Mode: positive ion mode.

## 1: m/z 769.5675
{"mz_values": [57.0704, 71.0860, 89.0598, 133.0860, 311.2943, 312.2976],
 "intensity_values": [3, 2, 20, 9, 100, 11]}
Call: [M+H]+ of C40H80O13; a weak lead is CCCCCCCCCCCCCCCCCC(=O)OCCOCCOCCOCCOCCOCCOCCOCCOCCOCCOCCO or something close to it. Confidence 0.67. Retention time: 8.8 min.
Candidates for C40H80O13 [M+H]+, with the chance of each: CCCCCCCCCCCCCCCCCC(=O)OCCOCCOCCOCCOCCOCCOCCOCCOCCOCCOCCO: 0.67; something else: 0.33
Fragment ions: m/z 311.2943 C20H39O2+; m/z 89.0598 C4H9O2+

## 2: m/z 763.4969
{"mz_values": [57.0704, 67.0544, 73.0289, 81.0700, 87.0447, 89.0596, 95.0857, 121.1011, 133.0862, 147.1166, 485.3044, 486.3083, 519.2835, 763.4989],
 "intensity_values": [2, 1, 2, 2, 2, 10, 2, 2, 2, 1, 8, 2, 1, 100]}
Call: [M+K]+ of C38H76O12; a weak lead is CCCCCCCCCCCCCCCCCC(=O)OCCOCCOCCOCCOCCOCCOCCOCCOCCOCCO or something close to it. This ion alone may not settle the call. Confidence 0.50. Retention time: 8.8 min.
Fragment ions: m/z 763.4989 precursor; m/z 147.1166 C11H15+; m/z 121.1011 C9H13+; m/z 95.0857 C7H11+; m/z 89.0596 C4H9O2+; m/z 87.0447 C4H7O2+; m/z 81.0700 C6H9+; m/z 73.0289 C3H5O2+; m/z 67.0544 C5H7+; m/z 57.0704 C4H9+

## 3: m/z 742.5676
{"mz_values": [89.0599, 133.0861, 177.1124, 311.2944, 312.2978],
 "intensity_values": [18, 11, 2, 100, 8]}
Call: [M+NH4]+ of C38H76O12; a weak lead is CCCCCCCCCCCCCCCCCC(=O)OCCOCCOCCOCCOCCOCCOCCOCCOCCOCCO or something close to it. Likely class: Fatty Acyls. Confidence 0.69. Retention time: 8.8 min.
Candidates for C38H76O12 [M+NH4]+, with the chance of each: CCCCCCCCCCCCCCCCCC(=O)OCCOCCOCCOCCOCCOCCOCCOCCOCCOCCO: 0.69; something else: 0.31
Fragment ions: m/z 311.2944 C20H39O2+; m/z 89.0599 C4H9O2+

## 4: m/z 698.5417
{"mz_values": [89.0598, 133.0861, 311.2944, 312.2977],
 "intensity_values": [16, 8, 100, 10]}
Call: [M+NH4]+ of C36H72O11; probably CCCCCCCCCCCCCCCCCC(=O)OCCOCCOCCOCCOCCOCCOCCOCCOCCO or a near isomer. Likely class: Fatty Acyls. Confidence 0.74. Retention time: 8.8 min.
Candidates for C36H72O11 [M+NH4]+, with the chance of each: CCCCCCCCCCCCCCCCCC(=O)OCCOCCOCCOCCOCCOCCOCCOCCOCCO: 0.74; something else: 0.26
Fragment ions: m/z 311.2944 C20H39O2+; m/z 89.0598 C4H9O2+

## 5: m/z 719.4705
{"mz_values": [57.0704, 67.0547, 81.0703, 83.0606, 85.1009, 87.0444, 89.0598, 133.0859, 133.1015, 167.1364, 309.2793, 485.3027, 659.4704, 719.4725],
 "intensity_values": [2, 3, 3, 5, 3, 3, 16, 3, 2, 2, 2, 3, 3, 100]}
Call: Small ions: 89.0598 C4H9O2+, 87.0444 C4H7O2+, 85.1009 C6H13+, 83.0606 C4H7N2+, 81.0703 C6H9+, 67.0547 C5H7+, 57.0704 C4H9+. Commonly read as 89.0598 (polyethylene glycol unit), though other structures fit. Retention time: 8.8 min.

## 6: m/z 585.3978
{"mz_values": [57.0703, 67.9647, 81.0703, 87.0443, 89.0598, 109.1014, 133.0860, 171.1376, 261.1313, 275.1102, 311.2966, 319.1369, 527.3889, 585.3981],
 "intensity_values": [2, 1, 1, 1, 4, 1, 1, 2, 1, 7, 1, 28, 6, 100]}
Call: [M+Na]+ of C30H58O9; a weak lead is CCCCCCCCCCCCCCCCCC(=O)OCCOCCOCCOCCOCCOCC(=O)O or something close to it. Confidence 0.67. Retention time: 8.8 min.
Candidates for C30H58O9 [M+Na]+, with the chance of each: CCCCCCCCCCCCCCCCCC(=O)OCCOCCOCCOCCOCCOCC(=O)O: 0.67; something else: 0.33
Fragment ions: m/z 585.3981 precursor; m/z 319.1369 C12H24NaO8+; m/z 275.1102 C10H20NaO7+; m/z 261.1313 C10H22NaO6+; m/z 171.1376 C10H19O2+; m/z 89.0598 C4H9O2+; m/z 87.0443 C4H7O2+; m/z 57.0703 C4H9+

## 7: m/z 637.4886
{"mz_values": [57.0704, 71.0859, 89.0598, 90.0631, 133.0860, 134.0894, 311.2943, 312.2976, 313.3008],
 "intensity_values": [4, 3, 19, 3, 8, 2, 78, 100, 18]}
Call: Ion formula C34H69O10+; adduct and structure open. Much of the strong signal is not assigned to this ion. Retention time: 8.8 min.

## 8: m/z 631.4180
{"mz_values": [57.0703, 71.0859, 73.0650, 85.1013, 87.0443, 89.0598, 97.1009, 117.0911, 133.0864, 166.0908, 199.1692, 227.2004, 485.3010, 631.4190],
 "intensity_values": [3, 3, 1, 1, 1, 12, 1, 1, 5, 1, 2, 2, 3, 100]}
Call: [M+K]+ of C32H64O9; a weak lead is CCCCCCCCCCCCCCCCCC(=O)OCCOCCOCCOCCOCCOCCOCCO or something close to it. This ion alone may not settle the call. Confidence 0.51. Retention time: 8.9 min.
Fragment ions: m/z 631.4190 precursor; m/z 227.2004 C14H27O2+; m/z 199.1692 C12H23O2+; m/z 117.0911 C6H13O2+; m/z 97.1009 C7H13+; m/z 87.0443 C4H7O2+; m/z 85.1013 C6H13+; m/z 73.0650 C4H9O+; m/z 71.0859 C5H11+; m/z 57.0703 C4H9+

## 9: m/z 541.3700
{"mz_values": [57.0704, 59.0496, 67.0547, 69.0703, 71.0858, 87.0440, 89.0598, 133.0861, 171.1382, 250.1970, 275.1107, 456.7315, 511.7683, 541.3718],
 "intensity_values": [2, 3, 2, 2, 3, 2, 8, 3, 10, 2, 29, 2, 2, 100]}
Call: [M+Na]+ of C28H54O8; a weak lead is CCCCCCCCCCCCCCCCCC(=O)OCCOCCOCCOCCOCC(=O)O or something close to it. A better scan would help confirm this. Confidence 0.68. Retention time: 8.9 min.
Candidates for C28H54O8 [M+Na]+, with the chance of each: CCCCCCCCCCCCCCCCCC(=O)OCCOCCOCCOCCOCC(=O)O: 0.68; something else: 0.32
Fragment ions: m/z 541.3718 precursor; m/z 275.1107 C10H20NaO7+; m/z 171.1382 C10H19O2+; m/z 87.0440 C4H7O2+; m/z 71.0858 C5H11+; m/z 69.0703 C5H9+; m/z 67.0547 C5H7+; m/z 59.0496 C3H7O+; m/z 57.0704 C4H9+

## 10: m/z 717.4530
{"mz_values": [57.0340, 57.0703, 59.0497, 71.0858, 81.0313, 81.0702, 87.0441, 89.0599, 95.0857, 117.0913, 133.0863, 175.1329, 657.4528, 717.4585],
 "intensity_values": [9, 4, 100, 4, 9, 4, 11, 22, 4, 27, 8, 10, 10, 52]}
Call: Small ions: 117.0913 C6H13O2+, 89.0599 C4H9O2+, 87.0441 C4H7O2+, 59.0497 C3H7O+, 57.0340 C3H5O+. Commonly read as 89.0599 (polyethylene glycol unit), though other structures fit. Formula candidates: C39H66NaO10+ (94% of fragment height); C36H65N2O12+ (89% of fragment height). Retention time: 8.9 min.

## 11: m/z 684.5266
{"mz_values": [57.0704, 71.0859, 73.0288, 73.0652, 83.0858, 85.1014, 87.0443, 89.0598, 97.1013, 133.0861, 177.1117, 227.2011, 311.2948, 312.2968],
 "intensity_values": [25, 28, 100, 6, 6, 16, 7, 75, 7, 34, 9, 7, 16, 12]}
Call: Small ions: 97.1013 C7H13+, 89.0598 C4H9O2+, 87.0443 C4H7O2+, 85.1014 C6H13+, 83.0858 C6H11+, 73.0652 C4H9O+, 73.0288 C3H5O2+, 71.0859 C5H11+, 57.0704 C4H9+. Commonly read as 89.0598 (polyethylene glycol unit), though other structures fit. Formula candidates: C35H74NO11+ (95% of fragment height). Retention time: 8.9 min.

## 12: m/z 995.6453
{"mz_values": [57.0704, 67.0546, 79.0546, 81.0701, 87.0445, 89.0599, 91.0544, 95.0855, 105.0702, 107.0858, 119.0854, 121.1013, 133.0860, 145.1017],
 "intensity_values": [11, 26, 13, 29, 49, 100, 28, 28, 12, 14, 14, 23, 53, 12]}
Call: Small ions: 145.1017 C11H13+, 121.1013 C9H13+, 119.0854 C9H11+, 107.0858 C8H11+, 105.0702 C8H9+, 95.0855 C7H11+, 91.0544 C7H7+, 89.0599 C4H9O2+, 87.0445 C4H7O2+, 81.0701 C6H9+, 79.0546 C6H7+, 67.0546 C5H7+, 57.0704 C4H9+. Commonly read as 91.0544 (benzyl or tropylium), 89.0599 (polyethylene glycol unit), though other structures fit. Retention time: 8.9 min.

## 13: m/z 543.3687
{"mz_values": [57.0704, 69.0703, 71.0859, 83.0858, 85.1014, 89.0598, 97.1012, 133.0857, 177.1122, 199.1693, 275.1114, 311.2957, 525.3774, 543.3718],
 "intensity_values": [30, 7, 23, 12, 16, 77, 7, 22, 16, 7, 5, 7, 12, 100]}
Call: Small ions: 97.1012 C7H13+, 89.0598 C4H9O2+, 85.1014 C6H13+, 83.0858 C6H11+, 71.0859 C5H11+, 69.0703 C5H9+, 57.0704 C4H9+. Commonly read as 89.0598 (polyethylene glycol unit), though other structures fit. Retention time: 8.9 min.

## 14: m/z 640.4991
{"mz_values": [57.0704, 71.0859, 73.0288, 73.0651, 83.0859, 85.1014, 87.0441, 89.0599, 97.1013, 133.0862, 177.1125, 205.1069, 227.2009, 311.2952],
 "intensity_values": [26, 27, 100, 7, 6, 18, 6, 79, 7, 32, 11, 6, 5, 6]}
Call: Small ions: 97.1013 C7H13+, 89.0599 C4H9O2+, 87.0441 C4H7O2+, 85.1014 C6H13+, 83.0859 C6H11+, 73.0651 C4H9O+, 73.0288 C3H5O2+, 71.0859 C5H11+, 57.0704 C4H9+. Commonly read as 89.0599 (polyethylene glycol unit), though other structures fit. Formula candidates: C33H70NO10+ (94% of fragment height). Retention time: 8.9 min.

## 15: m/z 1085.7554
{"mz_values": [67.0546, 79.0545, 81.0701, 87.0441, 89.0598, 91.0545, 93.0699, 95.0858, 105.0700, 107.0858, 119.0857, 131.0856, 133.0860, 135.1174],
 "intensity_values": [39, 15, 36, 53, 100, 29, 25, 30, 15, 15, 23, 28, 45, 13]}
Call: Likely formula C54H110O19 ([M+Na]+, ion C54H110NaO19+). Likely class: Organooxygen compounds. This ion alone may not settle the call. Confidence 0.80. Retention time: 9.0 min.
Fragment ions: m/z 135.1174 C10H15+; m/z 131.0856 C10H11+; m/z 119.0857 C9H11+; m/z 107.0858 C8H11+; m/z 105.0700 C8H9+; m/z 95.0858 C7H11+; m/z 93.0699 C7H9+; m/z 91.0545 C7H7+; m/z 89.0598 C4H9O2+; m/z 87.0441 C4H7O2+; m/z 81.0701 C6H9+; m/z 79.0545 C6H7+; m/z 67.0546 C5H7+

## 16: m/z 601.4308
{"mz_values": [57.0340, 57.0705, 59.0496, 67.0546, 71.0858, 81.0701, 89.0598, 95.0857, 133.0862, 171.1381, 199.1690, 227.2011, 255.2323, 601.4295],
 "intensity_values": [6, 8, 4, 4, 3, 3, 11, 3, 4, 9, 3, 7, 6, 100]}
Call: Formula candidates: C33H61O9+ (100% of fragment height). The first would be C33H60O9 as [M+H]+. Under C33H61O9+: main product ions: 255.2323 C16H31O2+, 227.2011 C14H27O2+, 199.1690 C12H23O2+, 171.1381 C10H19O2+, 95.0857 C7H11+, 81.0701 C6H9+, 71.0858 C5H11+, 67.0546 C5H7+, 59.0496 C3H7O+, 57.0705 C4H9+, 57.0340 C3H5O+. Retention time: 9.0 min.

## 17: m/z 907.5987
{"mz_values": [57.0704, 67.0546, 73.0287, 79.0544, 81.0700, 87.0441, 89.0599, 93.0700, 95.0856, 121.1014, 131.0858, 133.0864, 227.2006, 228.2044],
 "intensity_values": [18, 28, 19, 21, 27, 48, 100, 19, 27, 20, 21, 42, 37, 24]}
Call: Small ions: 131.0858 C10H11+, 121.1014 C9H13+, 95.0856 C7H11+, 93.0700 C7H9+, 89.0599 C4H9O2+, 87.0441 C4H7O2+, 81.0700 C6H9+, 79.0544 C6H7+, 73.0287 C3H5O2+, 67.0546 C5H7+, 57.0704 C4H9+. Commonly read as 89.0599 (polyethylene glycol unit), though other structures fit. Retention time: 9.0 min.

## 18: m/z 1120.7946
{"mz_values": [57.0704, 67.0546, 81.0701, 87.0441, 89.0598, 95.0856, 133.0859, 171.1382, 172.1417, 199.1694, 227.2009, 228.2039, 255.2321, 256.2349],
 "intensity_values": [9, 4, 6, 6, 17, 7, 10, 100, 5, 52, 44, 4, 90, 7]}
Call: Small ions: 171.1382 C10H19O2+, 95.0856 C7H11+, 89.0598 C4H9O2+, 87.0441 C4H7O2+, 81.0701 C6H9+, 57.0704 C4H9+. Commonly read as 89.0598 (polyethylene glycol unit), though other structures fit. Retention time: 9.0 min.

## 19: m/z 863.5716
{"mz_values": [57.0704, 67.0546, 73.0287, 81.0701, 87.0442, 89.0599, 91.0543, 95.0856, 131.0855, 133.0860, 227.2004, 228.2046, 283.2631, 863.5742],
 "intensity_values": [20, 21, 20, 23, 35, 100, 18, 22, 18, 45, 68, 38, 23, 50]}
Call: Small ions: 131.0855 C10H11+, 95.0856 C7H11+, 91.0543 C7H7+, 89.0599 C4H9O2+, 87.0442 C4H7O2+, 81.0701 C6H9+, 73.0287 C3H5O2+, 67.0546 C5H7+, 57.0704 C4H9+. Commonly read as 91.0543 (benzyl or tropylium), 89.0599 (polyethylene glycol unit), though other structures fit. Retention time: 9.0 min.

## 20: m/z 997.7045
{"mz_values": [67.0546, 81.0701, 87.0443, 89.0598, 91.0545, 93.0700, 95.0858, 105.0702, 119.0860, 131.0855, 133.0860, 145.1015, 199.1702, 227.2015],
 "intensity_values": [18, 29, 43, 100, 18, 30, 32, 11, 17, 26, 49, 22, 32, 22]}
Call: Best ion formula, uncertain: C50H102NaO17+. This ion alone may not settle the call. Confidence 0.63. Retention time: 9.0 min.
Fragment ions: m/z 227.2015 C14H27O2+; m/z 199.1702 C12H23O2+; m/z 145.1015 C11H13+; m/z 131.0855 C10H11+; m/z 119.0860 C9H11+; m/z 105.0702 C8H9+; m/z 95.0858 C7H11+; m/z 93.0700 C7H9+; m/z 91.0545 C7H7+; m/z 89.0598 C4H9O2+; m/z 87.0443 C4H7O2+; m/z 81.0701 C6H9+; m/z 67.0546 C5H7+

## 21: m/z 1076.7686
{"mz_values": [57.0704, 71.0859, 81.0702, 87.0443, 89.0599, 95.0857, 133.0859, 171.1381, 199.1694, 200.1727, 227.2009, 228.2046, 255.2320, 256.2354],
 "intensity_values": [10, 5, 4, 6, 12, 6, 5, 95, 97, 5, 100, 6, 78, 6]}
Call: Small ions: 171.1381 C10H19O2+, 95.0857 C7H11+, 89.0599 C4H9O2+, 87.0443 C4H7O2+, 71.0859 C5H11+, 57.0704 C4H9+. Retention time: 9.0 min.

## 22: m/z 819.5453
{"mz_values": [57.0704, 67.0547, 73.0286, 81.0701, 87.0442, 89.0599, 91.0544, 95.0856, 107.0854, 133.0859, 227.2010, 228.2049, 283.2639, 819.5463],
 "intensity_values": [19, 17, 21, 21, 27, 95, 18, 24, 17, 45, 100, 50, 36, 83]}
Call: Small ions: 107.0854 C8H11+, 95.0856 C7H11+, 91.0544 C7H7+, 89.0599 C4H9O2+, 87.0442 C4H7O2+, 81.0701 C6H9+, 73.0286 C3H5O2+, 67.0547 C5H7+, 57.0704 C4H9+. Commonly read as 91.0544 (benzyl or tropylium), 89.0599 (polyethylene glycol unit), though other structures fit. Retention time: 9.0 min.

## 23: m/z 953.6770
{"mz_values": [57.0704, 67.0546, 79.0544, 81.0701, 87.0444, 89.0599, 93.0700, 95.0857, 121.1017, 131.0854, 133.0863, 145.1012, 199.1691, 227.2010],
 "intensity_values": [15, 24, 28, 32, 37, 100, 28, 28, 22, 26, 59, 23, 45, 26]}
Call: Best ion formula, uncertain: C48H98NaO16+. This ion alone may not settle the call. Confidence 0.67. Retention time: 9.0 min.
Fragment ions: m/z 227.2010 C14H27O2+; m/z 199.1691 C12H23O2+; m/z 145.1012 C11H13+; m/z 131.0854 C10H11+; m/z 121.1017 C9H13+; m/z 95.0857 C7H11+; m/z 93.0700 C7H9+; m/z 89.0599 C4H9O2+; m/z 87.0444 C4H7O2+; m/z 81.0701 C6H9+; m/z 79.0544 C6H7+; m/z 67.0546 C5H7+; m/z 57.0704 C4H9+

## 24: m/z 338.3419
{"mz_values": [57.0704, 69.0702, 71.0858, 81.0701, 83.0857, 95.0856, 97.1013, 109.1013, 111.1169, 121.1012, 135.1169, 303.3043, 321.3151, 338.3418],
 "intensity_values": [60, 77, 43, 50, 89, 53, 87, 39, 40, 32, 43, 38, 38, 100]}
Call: Likely formula C22H43NO ([M+H]+, ion C22H44NO+). Likely class: Fatty Acyls. Confidence 0.95. Retention time: 9.0 min.
Fragment ions: m/z 338.3418 precursor; m/z 321.3151 C22H41O+ (loss of NH3); m/z 303.3043 C22H39+ (loss of H2O + NH3); m/z 135.1169 C10H15+; m/z 121.1012 C9H13+; m/z 111.1169 C8H15+; m/z 109.1013 C8H13+; m/z 97.1013 C7H13+; m/z 95.0856 C7H11+; m/z 83.0857 C6H11+; m/z 81.0701 C6H9+; m/z 71.0858 C5H11+; m/z 69.0702 C5H9+; m/z 57.0704 C4H9+

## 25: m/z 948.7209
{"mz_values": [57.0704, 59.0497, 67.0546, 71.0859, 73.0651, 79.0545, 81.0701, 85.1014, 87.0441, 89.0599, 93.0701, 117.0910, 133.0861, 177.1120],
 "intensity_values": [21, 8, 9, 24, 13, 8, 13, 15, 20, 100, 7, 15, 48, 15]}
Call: Likely formula C48H98O16 ([M+NH4]+, ion C48H102NO16+). A better scan would help confirm this. Confidence 0.73. Retention time: 9.0 min.
Candidates for C48H98O16 [M+NH4]+, with the chance of each: CCCCCCCCCCCCCCCCCCOCCOCCOCCOCCOCCOCCOCCOCCOCCOCCOCCOCCOCCOCCOCCO: 0.35; something else: 0.65
Fragment ions: m/z 117.0910 C6H13O2+; m/z 93.0701 C7H9+; m/z 89.0599 C4H9O2+; m/z 87.0441 C4H7O2+; m/z 85.1014 C6H13+; m/z 81.0701 C6H9+; m/z 79.0545 C6H7+; m/z 73.0651 C4H9O+; m/z 71.0859 C5H11+; m/z 67.0546 C5H7+; m/z 59.0497 C3H7O+; m/z 57.0704 C4H9+

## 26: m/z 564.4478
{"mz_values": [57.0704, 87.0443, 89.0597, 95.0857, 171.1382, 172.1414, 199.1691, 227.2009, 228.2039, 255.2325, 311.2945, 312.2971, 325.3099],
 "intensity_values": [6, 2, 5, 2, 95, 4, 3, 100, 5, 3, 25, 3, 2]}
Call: [M+NH4]+ of C30H58O8; probably CCCCCCCCCCCC(=O)OCCOCCOCCOCCOCCOC(=O)CCCCCCC or a near isomer. Likely class: Glycerolipids. Confidence 0.71. Retention time: 9.1 min.
Candidates for C30H58O8 [M+NH4]+, with the chance of each: CCCCCCCCCCCC(=O)OCCOCCOCCOCCOCCOC(=O)CCCCCCC: 0.71; CCCCCCCCCCCC(=O)OCCOCCOCCOCCOCCOC(=O)C(CC)CCCC: 0.07; something else: 0.22
Fragment ions: m/z 311.2945 C20H39O2+; m/z 227.2009 C14H27O2+; m/z 171.1382 C10H19O2+; m/z 57.0704 C4H9+

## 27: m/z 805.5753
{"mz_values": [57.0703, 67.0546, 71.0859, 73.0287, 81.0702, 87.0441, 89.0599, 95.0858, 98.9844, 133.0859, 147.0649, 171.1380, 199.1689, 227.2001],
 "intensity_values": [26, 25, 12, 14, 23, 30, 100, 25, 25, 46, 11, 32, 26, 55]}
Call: Small ions: 171.1380 C10H19O2+, 95.0858 C7H11+, 89.0599 C4H9O2+, 87.0441 C4H7O2+, 81.0702 C6H9+, 73.0287 C3H5O2+, 71.0859 C5H11+, 67.0546 C5H7+, 57.0703 C4H9+. Commonly read as 89.0599 (polyethylene glycol unit), though other structures fit. Retention time: 9.1 min.

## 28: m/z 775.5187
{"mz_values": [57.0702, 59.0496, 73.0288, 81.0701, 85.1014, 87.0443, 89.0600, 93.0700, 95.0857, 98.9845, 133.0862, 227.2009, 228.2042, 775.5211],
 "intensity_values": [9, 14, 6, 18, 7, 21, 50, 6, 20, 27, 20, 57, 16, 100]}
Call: Small ions: 95.0857 C7H11+, 93.0700 C7H9+, 89.0600 C4H9O2+, 87.0443 C4H7O2+, 85.1014 C6H13+, 81.0701 C6H9+, 73.0288 C3H5O2+, 59.0496 C3H7O+, 57.0702 C4H9+. Commonly read as 89.0600 (polyethylene glycol unit), though other structures fit. Retention time: 9.1 min.

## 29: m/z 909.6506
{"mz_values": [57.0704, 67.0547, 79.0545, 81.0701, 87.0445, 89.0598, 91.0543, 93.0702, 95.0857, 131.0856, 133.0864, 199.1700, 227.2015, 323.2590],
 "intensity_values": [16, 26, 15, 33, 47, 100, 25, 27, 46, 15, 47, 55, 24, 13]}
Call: Likely formula C46H94O15 ([M+Na]+, ion C46H94NaO15+). Likely class: Organooxygen compounds. This ion alone may not settle the call. Confidence 0.87. Retention time: 9.1 min.
Fragment ions: m/z 323.2590 C20H35O3+; m/z 227.2015 C14H27O2+; m/z 199.1700 C12H23O2+; m/z 131.0856 C10H11+; m/z 95.0857 C7H11+; m/z 93.0702 C7H9+; m/z 91.0543 C7H7+; m/z 89.0598 C4H9O2+; m/z 87.0445 C4H7O2+; m/z 81.0701 C6H9+; m/z 79.0545 C6H7+; m/z 67.0547 C5H7+; m/z 57.0704 C4H9+

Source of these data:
MS platform: Q Exactive
Study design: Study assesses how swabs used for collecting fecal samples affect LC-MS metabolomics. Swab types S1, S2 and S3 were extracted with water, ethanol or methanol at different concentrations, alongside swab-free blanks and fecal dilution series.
Run type: blank
Method: C18 RP-UHPLC Q Exactive positive
Dataset: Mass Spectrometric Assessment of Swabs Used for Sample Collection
Keywords: Swab, metabolomics, GNPS, feces
Repository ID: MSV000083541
